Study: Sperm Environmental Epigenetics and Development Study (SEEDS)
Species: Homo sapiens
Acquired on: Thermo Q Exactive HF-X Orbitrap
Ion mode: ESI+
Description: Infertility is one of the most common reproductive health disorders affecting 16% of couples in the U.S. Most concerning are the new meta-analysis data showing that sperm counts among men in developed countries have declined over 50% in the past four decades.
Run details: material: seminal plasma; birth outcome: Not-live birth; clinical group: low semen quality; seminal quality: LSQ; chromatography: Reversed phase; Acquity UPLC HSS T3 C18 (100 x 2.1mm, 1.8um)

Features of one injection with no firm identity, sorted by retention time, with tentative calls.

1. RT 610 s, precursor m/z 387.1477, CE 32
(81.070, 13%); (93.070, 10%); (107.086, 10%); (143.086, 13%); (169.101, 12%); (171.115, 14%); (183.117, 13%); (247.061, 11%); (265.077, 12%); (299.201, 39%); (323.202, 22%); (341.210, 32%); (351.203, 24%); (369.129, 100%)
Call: Small ions: 169.101 C13H13+, 143.086 C11H11+, 107.086 C8H11+, 93.070 C7H9+, 81.070 C6H9+. No confident formula. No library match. The spectrum may be mixed.

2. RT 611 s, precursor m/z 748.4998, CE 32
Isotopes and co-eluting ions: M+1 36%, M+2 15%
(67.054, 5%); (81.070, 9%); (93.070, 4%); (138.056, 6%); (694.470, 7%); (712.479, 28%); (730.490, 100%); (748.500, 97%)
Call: Tentative composition C42H70NO10+. Confidence 0.57.
Assigned peaks: m/z 748.500 precursor; m/z 730.490 C42H68NO9+ (H2O lost); m/z 712.479 C42H66NO8+ (2 H2O lost); m/z 694.470 C42H64NO7+ (3 H2O lost); m/z 138.056 C7H8NO2+; m/z 93.070 C7H9+; m/z 81.070 C6H9+; m/z 67.054 C5H7+

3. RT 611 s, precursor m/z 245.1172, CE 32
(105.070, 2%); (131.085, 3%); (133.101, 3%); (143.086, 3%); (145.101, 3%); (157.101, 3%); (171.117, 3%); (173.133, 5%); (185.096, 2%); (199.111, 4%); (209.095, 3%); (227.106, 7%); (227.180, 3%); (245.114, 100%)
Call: Losses from the precursor: H2O to 227.106, 2 H2O to 209.095, CH2O2 to 199.111, C2H2O3 to 171.117. Small ions: 173.133 C13H17+, 171.117 C13H15+, 157.101 C12H13+, 145.101 C11H13+, 143.086 C11H11+, 133.101 C10H13+, 131.085 C10H11+, 105.070 C8H9+. No confident formula. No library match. The spectrum may be mixed.
